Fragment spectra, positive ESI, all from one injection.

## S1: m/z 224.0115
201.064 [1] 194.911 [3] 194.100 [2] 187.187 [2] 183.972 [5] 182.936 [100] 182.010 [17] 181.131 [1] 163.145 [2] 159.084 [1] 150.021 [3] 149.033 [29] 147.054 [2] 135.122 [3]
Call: Reads as inorganic or metal-containing ion. A better scan would help confirm this. Estimated probability 0.76. Retention 18.4 min.

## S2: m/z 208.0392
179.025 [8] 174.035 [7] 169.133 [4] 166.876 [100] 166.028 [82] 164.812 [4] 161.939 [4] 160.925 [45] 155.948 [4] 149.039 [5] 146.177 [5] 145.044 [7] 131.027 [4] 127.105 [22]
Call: Reads as inorganic or metal-containing ion. A better scan would help confirm this. Estimated probability 0.78. Retention 18.3 min.

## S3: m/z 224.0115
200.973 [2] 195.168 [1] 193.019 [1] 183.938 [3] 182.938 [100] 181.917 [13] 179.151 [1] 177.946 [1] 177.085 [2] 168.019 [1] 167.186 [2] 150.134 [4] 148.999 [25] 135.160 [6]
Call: Reads as inorganic or metal-containing ion. A better scan would help confirm this. Estimated probability 0.78. Retention 18.4 min.

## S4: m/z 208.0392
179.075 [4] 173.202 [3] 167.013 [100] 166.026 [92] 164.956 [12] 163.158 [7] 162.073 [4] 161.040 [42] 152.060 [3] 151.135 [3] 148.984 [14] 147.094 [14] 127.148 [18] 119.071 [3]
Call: Reads as inorganic or metal-containing ion. A better scan would help confirm this. Estimated probability 0.78. Retention 18.4 min.

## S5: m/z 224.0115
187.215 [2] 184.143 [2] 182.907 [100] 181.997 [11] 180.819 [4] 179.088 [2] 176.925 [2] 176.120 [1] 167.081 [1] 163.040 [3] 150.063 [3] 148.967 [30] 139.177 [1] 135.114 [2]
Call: Reads as inorganic or metal-containing ion. A better scan would help confirm this. Estimated probability 0.78. Retention 18.3 min.

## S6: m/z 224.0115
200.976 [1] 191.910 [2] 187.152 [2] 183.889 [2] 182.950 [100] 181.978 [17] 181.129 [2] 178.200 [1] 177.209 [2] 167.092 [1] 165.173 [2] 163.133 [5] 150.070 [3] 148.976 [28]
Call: Reads as inorganic or metal-containing ion. A better scan would help confirm this. Estimated probability 0.78. Retention 18.2 min.

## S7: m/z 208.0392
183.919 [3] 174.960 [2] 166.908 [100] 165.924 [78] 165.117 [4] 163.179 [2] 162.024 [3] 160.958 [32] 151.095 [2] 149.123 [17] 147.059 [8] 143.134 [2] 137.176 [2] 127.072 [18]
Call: Reads as inorganic or metal-containing ion. A better scan would help confirm this. Estimated probability 0.78. Retention 18.4 min.

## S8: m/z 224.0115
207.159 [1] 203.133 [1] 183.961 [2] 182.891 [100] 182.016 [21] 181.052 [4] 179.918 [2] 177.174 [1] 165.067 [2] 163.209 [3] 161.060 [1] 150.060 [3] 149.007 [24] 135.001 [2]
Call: Reads as inorganic or metal-containing ion. A better scan would help confirm this. Estimated probability 0.78. Retention 18.3 min.

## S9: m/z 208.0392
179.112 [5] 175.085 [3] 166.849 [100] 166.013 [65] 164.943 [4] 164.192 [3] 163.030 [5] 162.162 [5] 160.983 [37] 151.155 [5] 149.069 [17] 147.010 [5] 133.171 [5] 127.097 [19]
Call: Reads as inorganic or metal-containing ion. A better scan would help confirm this. Estimated probability 0.78. Retention 18.4 min.

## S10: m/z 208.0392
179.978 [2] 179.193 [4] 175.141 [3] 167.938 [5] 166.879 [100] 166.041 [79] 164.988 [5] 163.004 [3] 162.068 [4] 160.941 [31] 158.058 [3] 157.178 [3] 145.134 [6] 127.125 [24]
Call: Reads as inorganic or metal-containing ion. A better scan would help confirm this. Estimated probability 0.75. Retention 18.5 min.

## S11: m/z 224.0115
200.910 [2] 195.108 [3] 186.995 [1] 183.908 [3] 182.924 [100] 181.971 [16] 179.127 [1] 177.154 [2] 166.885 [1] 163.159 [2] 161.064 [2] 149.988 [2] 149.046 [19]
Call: Reads as inorganic or metal-containing ion. A better scan would help confirm this. Estimated probability 0.78. Retention 18.5 min.

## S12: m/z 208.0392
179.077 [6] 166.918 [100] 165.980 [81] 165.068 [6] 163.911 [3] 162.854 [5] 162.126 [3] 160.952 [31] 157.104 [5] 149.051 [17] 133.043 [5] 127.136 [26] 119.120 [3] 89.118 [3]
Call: Reads as inorganic or metal-containing ion. A better scan would help confirm this. Estimated probability 0.72. Retention 18.4 min.

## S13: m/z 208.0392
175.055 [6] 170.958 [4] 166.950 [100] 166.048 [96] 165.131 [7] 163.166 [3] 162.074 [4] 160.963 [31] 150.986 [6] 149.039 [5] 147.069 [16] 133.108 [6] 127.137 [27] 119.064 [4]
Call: Reads as inorganic or metal-containing ion. A better scan would help confirm this. Estimated probability 0.78. Retention 18.3 min.

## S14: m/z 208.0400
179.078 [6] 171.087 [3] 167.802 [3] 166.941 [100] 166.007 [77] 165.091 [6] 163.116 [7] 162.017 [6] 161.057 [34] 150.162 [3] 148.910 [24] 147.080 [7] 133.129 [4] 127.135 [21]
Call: Reads as inorganic or metal-containing ion. A better scan would help confirm this. Estimated probability 0.76. Retention 18.4 min.

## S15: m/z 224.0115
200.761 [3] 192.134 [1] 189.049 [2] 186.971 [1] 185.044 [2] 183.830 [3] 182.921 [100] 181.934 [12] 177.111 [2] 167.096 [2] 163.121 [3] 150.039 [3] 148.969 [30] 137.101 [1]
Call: Reads as inorganic or metal-containing ion. A better scan would help confirm this. Estimated probability 0.78. Retention 18.3 min.

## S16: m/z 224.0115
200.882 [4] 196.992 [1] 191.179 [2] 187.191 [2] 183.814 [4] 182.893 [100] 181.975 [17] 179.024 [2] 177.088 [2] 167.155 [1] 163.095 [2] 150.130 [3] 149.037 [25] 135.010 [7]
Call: Reads as inorganic or metal-containing ion. A better scan would help confirm this. Estimated probability 0.78. Retention 18.4 min.

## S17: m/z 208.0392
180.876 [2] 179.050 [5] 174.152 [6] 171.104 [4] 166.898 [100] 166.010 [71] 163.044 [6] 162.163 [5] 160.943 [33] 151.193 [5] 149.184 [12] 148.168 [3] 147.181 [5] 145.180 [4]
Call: Reads as inorganic or metal-containing ion. A better scan would help confirm this. Estimated probability 0.77. Retention 18.3 min.

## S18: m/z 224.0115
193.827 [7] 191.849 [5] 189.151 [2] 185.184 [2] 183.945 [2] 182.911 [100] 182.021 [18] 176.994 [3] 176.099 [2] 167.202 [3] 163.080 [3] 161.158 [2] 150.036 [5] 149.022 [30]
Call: Reads as inorganic or metal-containing ion. A better scan would help confirm this. Estimated probability 0.76. Retention 18.3 min.

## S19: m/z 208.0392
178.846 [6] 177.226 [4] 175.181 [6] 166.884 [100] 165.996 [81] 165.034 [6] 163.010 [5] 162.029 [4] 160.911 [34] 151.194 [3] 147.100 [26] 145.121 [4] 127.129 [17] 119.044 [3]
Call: Reads as inorganic or metal-containing ion. A better scan would help confirm this. Estimated probability 0.78. Retention 18.3 min.

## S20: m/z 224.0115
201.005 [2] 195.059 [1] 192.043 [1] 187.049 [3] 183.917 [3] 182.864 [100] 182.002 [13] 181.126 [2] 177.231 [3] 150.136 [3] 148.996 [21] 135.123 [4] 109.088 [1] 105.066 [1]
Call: Reads as inorganic or metal-containing ion. A better scan would help confirm this. Estimated probability 0.77. Retention 18.5 min.

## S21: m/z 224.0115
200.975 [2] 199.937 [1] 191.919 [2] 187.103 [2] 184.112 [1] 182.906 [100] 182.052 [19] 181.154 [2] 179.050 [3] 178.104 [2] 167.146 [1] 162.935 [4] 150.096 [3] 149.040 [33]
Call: Reads as inorganic or metal-containing ion. A better scan would help confirm this. Estimated probability 0.78. Retention 18.2 min.

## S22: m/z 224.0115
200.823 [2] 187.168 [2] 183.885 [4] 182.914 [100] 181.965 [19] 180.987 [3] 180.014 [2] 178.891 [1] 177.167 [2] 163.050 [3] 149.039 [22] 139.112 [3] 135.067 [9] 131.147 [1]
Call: Reads as inorganic or metal-containing ion. A better scan would help confirm this. Estimated probability 0.77. Retention 18.4 min.

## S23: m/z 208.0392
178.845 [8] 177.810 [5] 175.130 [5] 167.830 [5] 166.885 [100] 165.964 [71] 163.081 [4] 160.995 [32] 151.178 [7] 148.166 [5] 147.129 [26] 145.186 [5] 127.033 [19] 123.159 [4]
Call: Reads as inorganic or metal-containing ion. A better scan would help confirm this. Estimated probability 0.76. Retention 18.3 min.

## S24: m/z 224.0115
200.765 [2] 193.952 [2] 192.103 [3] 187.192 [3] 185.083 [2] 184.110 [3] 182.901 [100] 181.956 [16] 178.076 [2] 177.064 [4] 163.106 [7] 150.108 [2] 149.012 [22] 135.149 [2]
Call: Reads as inorganic or metal-containing ion. A better scan would help confirm this. Estimated probability 0.78. Retention 18.5 min.

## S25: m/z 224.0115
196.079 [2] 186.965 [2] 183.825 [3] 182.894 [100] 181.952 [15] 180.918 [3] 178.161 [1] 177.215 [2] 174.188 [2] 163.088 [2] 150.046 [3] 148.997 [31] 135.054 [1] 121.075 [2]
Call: Reads as inorganic or metal-containing ion. A better scan would help confirm this. Estimated probability 0.78. Retention 18.3 min.

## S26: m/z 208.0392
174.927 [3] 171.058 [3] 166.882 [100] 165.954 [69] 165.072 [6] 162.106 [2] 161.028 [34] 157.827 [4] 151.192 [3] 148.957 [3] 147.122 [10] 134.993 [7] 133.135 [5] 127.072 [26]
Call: Reads as inorganic or metal-containing ion. A better scan would help confirm this. Estimated probability 0.70. Retention 18.2 min.

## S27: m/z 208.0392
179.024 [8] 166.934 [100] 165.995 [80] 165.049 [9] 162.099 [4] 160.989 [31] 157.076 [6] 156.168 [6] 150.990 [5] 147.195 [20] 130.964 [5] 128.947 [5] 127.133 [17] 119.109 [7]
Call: Reads as inorganic or metal-containing ion. A better scan would help confirm this. Estimated probability 0.58. Retention 18.3 min.

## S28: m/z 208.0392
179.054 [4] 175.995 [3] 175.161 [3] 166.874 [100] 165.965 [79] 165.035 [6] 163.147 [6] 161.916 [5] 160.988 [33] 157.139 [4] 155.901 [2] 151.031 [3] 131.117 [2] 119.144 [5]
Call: Reads as inorganic or metal-containing ion. Estimated probability 0.80. Retention 18.2 min.

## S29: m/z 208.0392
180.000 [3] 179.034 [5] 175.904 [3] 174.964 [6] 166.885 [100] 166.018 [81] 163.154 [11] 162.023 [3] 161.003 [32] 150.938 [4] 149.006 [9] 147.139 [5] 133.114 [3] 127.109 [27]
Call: Reads as inorganic or metal-containing ion. A better scan would help confirm this. Estimated probability 0.78. Retention 18.5 min.

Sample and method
Organism: Thalassiosira pseudonana
Acquired on: Thermo Scientific LTQ FT Ultra
Run details: extract: 90:10 water:acetonitrile; method: reverse phase LC, LTQ FT Ultra, ESI positive
Data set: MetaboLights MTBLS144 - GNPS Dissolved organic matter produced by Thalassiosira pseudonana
Keywords: Thalassiosira pseudonana
